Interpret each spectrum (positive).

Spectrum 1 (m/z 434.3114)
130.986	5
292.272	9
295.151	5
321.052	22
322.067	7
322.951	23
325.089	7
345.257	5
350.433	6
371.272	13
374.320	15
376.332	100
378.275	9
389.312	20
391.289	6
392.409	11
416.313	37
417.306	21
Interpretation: Ion formula probably C23H40N5O3+. This scan alone may not settle the call. Much of the strong signal is not assigned to this ion. Eluted at 7.1 min.

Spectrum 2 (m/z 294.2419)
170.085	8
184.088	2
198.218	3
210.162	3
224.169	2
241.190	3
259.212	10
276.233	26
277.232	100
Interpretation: Ion formula probably C18H32NO2+. This ion alone may not settle the call. Much of the strong signal is not assigned to this ion. Eluted at 7.3 min.

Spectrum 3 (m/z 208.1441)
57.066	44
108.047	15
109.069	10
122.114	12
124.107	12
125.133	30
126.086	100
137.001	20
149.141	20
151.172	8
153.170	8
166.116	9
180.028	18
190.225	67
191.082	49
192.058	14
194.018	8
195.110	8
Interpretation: Ion formula probably C11H18N3O+. This scan alone may not settle the call. Much of the strong signal is not assigned to this ion. Eluted at 7.9 min.

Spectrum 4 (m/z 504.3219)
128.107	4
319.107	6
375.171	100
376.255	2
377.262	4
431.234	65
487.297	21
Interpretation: Ion formula probably C29H47NO4P+. Eluted at 7.9 min.
Fragment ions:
375.171 C21H28O4P+
431.234 C25H36O4P+ (C4H11N lost)
487.297 C29H44O4P+ (NH3 lost)
Ranked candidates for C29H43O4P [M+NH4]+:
CC(C)(C)c1cc2c(c(C(C)(C)C)c1)OP(=O)(O)Oc1c(cc(C(C)(C)C)cc1C(C)(C)C)C2, p=47%
not listed, p=53%

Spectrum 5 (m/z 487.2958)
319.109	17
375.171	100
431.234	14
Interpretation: Tentatively CC(C)(C)c1cc2c(c(C(C)(C)C)c1)OP(=O)(O)Oc1c(cc(C(C)(C)C)cc1C(C)(C)C)C2 (C29H43O4P, [M+H]+). Likely class: Organic phosphoric acids and derivatives. Eluted at 7.9 min.
Fragment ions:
319.109 C17H20O4P+
375.171 C21H28O4P+
431.234 C25H36O4P+ (C4H8 lost)
Ranked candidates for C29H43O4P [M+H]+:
CC(C)(C)c1cc2c(c(C(C)(C)C)c1)OP(=O)(O)Oc1c(cc(C(C)(C)C)cc1C(C)(C)C)C2, p=53%
CC(C)(C)c1ccc2c(C(C)(C)C)c1Cc1c(C(C)(C)C)ccc(c1C(C)(C)C)OP(=O)(O)O2, p=4%
COP1(=O)Oc2c(cc(C(C)(C)C)cc2C(C)(C)C)-c2cc(C(C)(C)C)cc(C(C)(C)C)c2O1, p=4%
CC(C)(C)c1cc2c(c(C(C)(C)C)c1)Cc1c(cc(C(C)(C)C)cc1C(C)(C)C)OP(=O)(O)O2, p=4%
not listed, p=35%

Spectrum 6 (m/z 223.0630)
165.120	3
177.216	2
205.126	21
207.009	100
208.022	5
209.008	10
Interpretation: Likely siloxane background ion. This scan alone may not settle the call. Eluted at 8.1 min.

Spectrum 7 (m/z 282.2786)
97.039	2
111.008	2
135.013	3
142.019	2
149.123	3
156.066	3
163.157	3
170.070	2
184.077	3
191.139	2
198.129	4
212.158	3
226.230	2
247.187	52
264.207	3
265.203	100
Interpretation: The ion is C18H36NO+. This scan alone may not settle the call. Much of the strong signal is not assigned to this ion. Eluted at 8.4 min.

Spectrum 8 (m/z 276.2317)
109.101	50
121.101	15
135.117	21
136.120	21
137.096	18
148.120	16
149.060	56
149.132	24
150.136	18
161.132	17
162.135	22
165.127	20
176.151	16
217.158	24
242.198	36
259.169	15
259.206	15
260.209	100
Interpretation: The ion is C18H30NO+. This scan alone may not settle the call. Much of the strong signal is not assigned to this ion. Eluted at 8.6 min.

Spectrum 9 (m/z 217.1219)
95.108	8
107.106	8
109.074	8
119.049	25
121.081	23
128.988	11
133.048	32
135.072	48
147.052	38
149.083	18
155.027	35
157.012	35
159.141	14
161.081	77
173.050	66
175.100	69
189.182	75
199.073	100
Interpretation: Ion formula probably C14H17O2+. This scan alone may not settle the call. Much of the strong signal is not assigned to this ion. Eluted at 8.6 min.

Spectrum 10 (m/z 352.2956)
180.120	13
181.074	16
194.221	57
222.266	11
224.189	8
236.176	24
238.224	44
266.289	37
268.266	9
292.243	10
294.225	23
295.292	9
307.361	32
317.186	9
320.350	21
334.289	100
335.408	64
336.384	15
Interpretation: Ion formula probably C20H38N3O2+. This scan alone may not settle the call. Eluted at 8.7 min.

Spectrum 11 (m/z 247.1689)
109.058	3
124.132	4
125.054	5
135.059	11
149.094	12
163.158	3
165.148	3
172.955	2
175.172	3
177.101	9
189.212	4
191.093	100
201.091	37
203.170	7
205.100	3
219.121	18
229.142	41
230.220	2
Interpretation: The ion is C16H23O2+. This scan alone may not settle the call. Much of the strong signal is not assigned to this ion. Eluted at 8.8 min.

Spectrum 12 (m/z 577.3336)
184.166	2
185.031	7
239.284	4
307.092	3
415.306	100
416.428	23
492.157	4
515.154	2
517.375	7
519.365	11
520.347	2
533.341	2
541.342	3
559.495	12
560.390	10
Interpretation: Likely formula C30H50O9 ([M+Na]+, ion C30H50NaO9+). This scan alone may not settle the call. Eluted at 8.9 min.
Fragment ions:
415.306 C23H43O6+
Ranked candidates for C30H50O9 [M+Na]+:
CC(CCC(=O)OC1OC(CO)C(O)C(O)C1O)C1CCC2C3C(O)CC4CC(O)CCC4(C)C3CCC12C, p=6%
deoxycholayl-24-galactoside, CC(CCC(=O)OC1OC(CO)C(O)C(O)C1O)C1CCC2C3CCC4CC(O)CCC4(C)C3CC(O)C12C, p=4%
not listed, p=90%

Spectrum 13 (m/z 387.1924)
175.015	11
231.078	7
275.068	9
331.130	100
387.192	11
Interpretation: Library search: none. Formula candidates: C19H32O6P+, score 0.59; C24H28NaO3+, score 0.09. If C19H32O6P+: fragments: 331.130 C15H24O6P+, 275.068 C11H16O6P+, 231.078 C10H16O4P+, 175.015 C6H8O4P+. Losses from the precursor: C4H8 to 331.130. Eluted at 8.9 min.

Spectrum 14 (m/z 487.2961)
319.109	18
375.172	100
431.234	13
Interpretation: Tentatively CC(C)(C)c1cc2c(c(C(C)(C)C)c1)OP(=O)(O)Oc1c(cc(C(C)(C)C)cc1C(C)(C)C)C2 (C29H43O4P, [M+H]+). Eluted at 9.0 min.
Fragment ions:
319.109 C17H20O4P+
375.172 C21H28O4P+
431.234 C25H36O4P+ (C4H8 lost)
Ranked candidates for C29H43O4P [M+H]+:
CC(C)(C)c1cc2c(c(C(C)(C)C)c1)OP(=O)(O)Oc1c(cc(C(C)(C)C)cc1C(C)(C)C)C2, p=54%
CC(C)(C)c1ccc2c(C(C)(C)C)c1Cc1c(C(C)(C)C)ccc(c1C(C)(C)C)OP(=O)(O)O2, p=4%
COP1(=O)Oc2c(cc(C(C)(C)C)cc2C(C)(C)C)-c2cc(C(C)(C)C)cc(C(C)(C)C)c2O1, p=4%
CC(C)(C)c1cc2c(c(C(C)(C)C)c1)Cc1c(cc(C(C)(C)C)cc1C(C)(C)C)OP(=O)(O)O2, p=4%
not listed, p=34%

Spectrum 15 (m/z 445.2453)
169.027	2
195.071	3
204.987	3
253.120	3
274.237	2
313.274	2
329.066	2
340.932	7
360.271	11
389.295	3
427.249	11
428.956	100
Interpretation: Likely siloxane background ion. This scan alone may not settle the call. Eluted at 9.2 min.

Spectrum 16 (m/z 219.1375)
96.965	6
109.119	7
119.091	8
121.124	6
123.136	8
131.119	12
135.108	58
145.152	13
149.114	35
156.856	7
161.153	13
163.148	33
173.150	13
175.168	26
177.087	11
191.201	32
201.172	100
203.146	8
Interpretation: The ion is C14H19O2+. This scan alone may not settle the call. Eluted at 9.3 min.

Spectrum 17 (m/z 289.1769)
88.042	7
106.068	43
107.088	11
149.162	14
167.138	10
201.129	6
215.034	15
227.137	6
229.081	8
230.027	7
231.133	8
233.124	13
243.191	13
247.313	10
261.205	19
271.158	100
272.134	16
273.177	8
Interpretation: Ion formula probably C16H26NaO3+. This ion alone may not settle the call. Eluted at 9.5 min.

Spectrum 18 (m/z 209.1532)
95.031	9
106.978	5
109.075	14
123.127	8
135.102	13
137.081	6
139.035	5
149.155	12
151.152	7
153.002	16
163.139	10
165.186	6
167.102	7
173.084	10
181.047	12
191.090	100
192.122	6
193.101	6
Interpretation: The ion is C13H21O2+. This scan alone may not settle the call. Much of the strong signal is not assigned to this ion. Eluted at 9.7 min.

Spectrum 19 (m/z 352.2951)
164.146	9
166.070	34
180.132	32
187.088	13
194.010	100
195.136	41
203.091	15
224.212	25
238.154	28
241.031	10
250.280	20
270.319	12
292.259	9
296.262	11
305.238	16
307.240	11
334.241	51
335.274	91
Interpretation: Ion formula probably C20H38N3O2+. Eluted at 9.8 min.

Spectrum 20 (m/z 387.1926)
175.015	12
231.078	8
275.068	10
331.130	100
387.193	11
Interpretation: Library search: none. Formula candidates: C19H32O6P+, score 0.44. Losses from the precursor: C4H8 to 331.130. Eluted at 9.8 min.

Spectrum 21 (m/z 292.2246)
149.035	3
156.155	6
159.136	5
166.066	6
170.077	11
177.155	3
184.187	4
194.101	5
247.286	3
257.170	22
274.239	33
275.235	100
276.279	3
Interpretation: Ion formula probably C16H31NNaO2+. This ion alone may not settle the call. Eluted at 9.9 min.

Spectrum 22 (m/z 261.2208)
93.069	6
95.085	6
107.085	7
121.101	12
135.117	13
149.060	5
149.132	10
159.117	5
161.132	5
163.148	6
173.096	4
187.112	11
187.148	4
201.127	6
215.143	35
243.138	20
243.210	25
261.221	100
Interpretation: The ion is C18H29O+. Eluted at 9.9 min.
Fragment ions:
93.069 C7H9+
95.085 C7H11+
107.085 C8H11+
121.101 C9H13+
135.117 C10H15+
149.132 C11H17+
159.117 C12H15+
161.132 C12H17+
163.148 C12H19+ (C6H10O lost)
187.148 C14H19+ (C4H10O lost)
243.210 C18H27+ (H2O lost)
261.221 C18H29O+ precursor

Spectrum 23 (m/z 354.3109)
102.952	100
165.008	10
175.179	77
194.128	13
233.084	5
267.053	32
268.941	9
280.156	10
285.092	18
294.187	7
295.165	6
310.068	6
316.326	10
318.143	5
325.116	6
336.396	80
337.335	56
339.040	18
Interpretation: Likely siloxane background ion. This scan alone may not settle the call. Eluted at 10.0 min.

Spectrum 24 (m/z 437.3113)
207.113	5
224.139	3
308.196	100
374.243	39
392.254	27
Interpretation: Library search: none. Formula candidates: C23H41N4O4+, score 0.68. Top candidate: [M+H]+ of C23H40N4O4. If C23H41N4O4+: assigned ions: 392.254 C21H34N3O4+, 374.243 C21H32N3O3+, 308.196 C16H26N3O3+, 207.113 C11H15N2O2+. Losses from the precursor: C2H7N to 392.254. Eluted at 10.2 min.

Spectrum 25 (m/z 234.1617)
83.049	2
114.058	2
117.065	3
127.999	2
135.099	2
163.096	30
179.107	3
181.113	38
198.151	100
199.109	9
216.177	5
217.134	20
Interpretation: Ion formula probably C12H25ClNO+. This scan alone may not settle the call. Much of the strong signal is not assigned to this ion. Eluted at 10.4 min.

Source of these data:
Species: Homo sapiens
Instrument: LTQ Orbitrap Velos
Method: lipidomics, positive mode
Time: 7 hours
Treatment: MERS-CoV delta4b mutant infection
Material: Calu-3 2B4 cells
Project: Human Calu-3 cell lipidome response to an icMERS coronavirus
